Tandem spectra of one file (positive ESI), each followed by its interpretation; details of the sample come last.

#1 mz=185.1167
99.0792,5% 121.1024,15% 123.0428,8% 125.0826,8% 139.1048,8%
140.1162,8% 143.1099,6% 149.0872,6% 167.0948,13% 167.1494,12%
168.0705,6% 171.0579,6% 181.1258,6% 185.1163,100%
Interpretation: Best ion formula, uncertain: C10H17O3+. This scan alone may not settle the call. tR 3.1 min.

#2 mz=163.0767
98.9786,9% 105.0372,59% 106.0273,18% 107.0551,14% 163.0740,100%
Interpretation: Ion formula C10H11O2+; adduct and structure open. This scan alone may not settle the call. tR 3.1 min.

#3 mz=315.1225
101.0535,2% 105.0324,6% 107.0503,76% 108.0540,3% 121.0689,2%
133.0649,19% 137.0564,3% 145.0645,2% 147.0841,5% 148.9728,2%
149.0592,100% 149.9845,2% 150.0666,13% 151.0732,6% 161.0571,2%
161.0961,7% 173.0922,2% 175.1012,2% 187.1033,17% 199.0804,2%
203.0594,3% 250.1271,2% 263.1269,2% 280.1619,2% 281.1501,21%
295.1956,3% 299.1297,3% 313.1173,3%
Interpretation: [M+H]+ of C18H18O5, probably Diethylene glycol dibenzoate, O=C(OCCOCCOC(=O)c1ccccc1)c1ccccc1. tR 3.1 min.
Peak formulas, by exact mass: 105.0324 = C7H5O+ benzoyl; 107.0503 = C7H7O+ (*C(=O)c1ccccc1); 133.0649 = C9H9O+; 149.0592 = C9H9O2+ (*CCOC(=O)c1ccccc1); 161.0961 = C11H13O+
Candidates for C18H18O5 [M+H]+, with the chance of each: Diethylene glycol dibenzoate, O=C(OCCOCCOC(=O)c1ccccc1)c1ccccc1 0.85; not listed 0.15

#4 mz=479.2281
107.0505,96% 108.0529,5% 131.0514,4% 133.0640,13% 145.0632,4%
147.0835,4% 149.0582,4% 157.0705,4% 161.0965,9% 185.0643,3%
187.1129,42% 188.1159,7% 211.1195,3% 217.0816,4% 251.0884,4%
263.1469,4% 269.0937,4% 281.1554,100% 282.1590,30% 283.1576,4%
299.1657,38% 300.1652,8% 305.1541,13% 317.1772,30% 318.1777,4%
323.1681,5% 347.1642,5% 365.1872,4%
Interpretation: [M+H]+ of C25H34O9; a weak lead is OCC1OC(OC(CCc2ccc(O)cc2)CC(O)CCc2ccc(O)cc2)C(O)C(O)C1O or something close to it. tR 3.1 min.
Peak formulas, by exact mass: 107.0505 = C7H7O+; 133.0640 = C9H9O+; 149.0582 = C9H9O2+; 161.0965 = C11H13O+; 187.1129 = C13H15O+; 281.1554 = C19H21O2+; 299.1657 = C19H23O3+; 317.1772 = C19H25O4+; 323.1681 = C14H27O8+; 347.1642 = C23H23O3+
Candidates for C25H34O9 [M+H]+, with the chance of each: OCC1OC(OC(CCc2ccc(O)cc2)CC(O)CCc2ccc(O)cc2)C(O)C(O)C1O 0.32; OCC1OC(OC(CCc2ccc(O)cc2)C(O)CCCc2ccc(O)cc2)C(O)C(O)C1O 0.04; not listed 0.64

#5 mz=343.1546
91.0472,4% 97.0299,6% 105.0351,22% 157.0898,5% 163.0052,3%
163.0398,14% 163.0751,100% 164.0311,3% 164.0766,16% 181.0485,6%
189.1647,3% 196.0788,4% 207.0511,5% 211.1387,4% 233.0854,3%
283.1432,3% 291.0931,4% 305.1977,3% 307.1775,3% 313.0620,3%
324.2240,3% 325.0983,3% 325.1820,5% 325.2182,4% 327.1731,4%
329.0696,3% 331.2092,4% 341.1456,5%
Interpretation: [M+H]+ of C20H22O5; probably Di(propylene glycol) dibenzoate, CC(COCC(C)OC(=O)c1ccccc1)OC(=O)c1ccccc1 or a near isomer. This scan alone may not settle the call. tR 3.2 min.
Peak formulas, by exact mass: 97.0299 = C5H5O2+; 105.0351 = C7H5O+; 163.0398 = C9H7O3+; 163.0751 = C10H11O2+; 181.0485 = C9H9O4+
Candidates for C20H22O5 [M+H]+, with the chance of each: Di(propylene glycol) dibenzoate, CC(COCC(C)OC(=O)c1ccccc1)OC(=O)c1ccccc1 0.47; 3-(3-benzoyloxypropoxy)propyl benzoate, O=C(OCCCOCCCOC(=O)c1ccccc1)c1ccccc1 0.07; 2-(2-benzoyloxypropoxy)propyl benzoate, CC(COC(=O)c1ccccc1)OCC(C)OC(=O)c1ccccc1 0.07; not listed 0.39

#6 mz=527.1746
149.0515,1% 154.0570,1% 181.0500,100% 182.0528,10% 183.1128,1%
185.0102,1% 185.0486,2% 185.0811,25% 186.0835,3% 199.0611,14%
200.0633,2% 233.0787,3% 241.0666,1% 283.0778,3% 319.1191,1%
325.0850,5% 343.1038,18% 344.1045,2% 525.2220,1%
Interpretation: [M+H]+ of C24H30O13; a weak lead is COc1cc(C(=O)OCC2OC(Oc3cc(OC)c(OC)c(OC)c3)C(O)C(O)C2O)cc(OC)c1O or something close to it. tR 3.3 min.
Peak formulas, by exact mass: 181.0500 = C9H9O4+; 185.0811 = C9H13O4+; 199.0611 = C9H11O5+; 343.1038 = C15H19O9+
Candidates for C24H30O13 [M+H]+, with the chance of each: COc1cc(C(=O)OCC2OC(Oc3cc(OC)c(OC)c(OC)c3)C(O)C(O)C2O)cc(OC)c1O 0.12; COc1cc(OC)c(OC2OC(COC(=O)c3cc(OC)c(O)c(OC)c3)C(O)C(O)C2O)c(OC)c1 (in silico) 0.04; not listed 0.84

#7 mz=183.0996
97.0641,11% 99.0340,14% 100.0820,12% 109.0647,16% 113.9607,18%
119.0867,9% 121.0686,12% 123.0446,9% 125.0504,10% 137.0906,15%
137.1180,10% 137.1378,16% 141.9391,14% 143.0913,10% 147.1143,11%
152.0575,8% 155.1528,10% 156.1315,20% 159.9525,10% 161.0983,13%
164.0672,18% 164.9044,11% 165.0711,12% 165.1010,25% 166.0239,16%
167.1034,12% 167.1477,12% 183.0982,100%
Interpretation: Ion formula C6H11N6O+; adduct and structure open. This scan alone may not settle the call. tR 3.3 min.

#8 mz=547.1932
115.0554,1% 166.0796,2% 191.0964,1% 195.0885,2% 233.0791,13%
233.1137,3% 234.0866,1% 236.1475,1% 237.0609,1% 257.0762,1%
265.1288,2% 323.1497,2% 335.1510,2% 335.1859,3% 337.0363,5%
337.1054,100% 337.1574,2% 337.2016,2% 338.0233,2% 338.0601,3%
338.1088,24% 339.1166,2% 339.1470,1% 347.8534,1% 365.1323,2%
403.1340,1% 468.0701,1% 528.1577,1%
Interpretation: Tentative formulas, best first: C29H32NaO9+, score 0.12. tR 3.4 min.

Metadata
Source given for the study: environmental samples
MS platform: maXis
Setting: temperate forest facility
Material: soil swab near human cadaver
Method: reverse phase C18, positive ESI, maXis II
Treatment: cadaver decomposition
Data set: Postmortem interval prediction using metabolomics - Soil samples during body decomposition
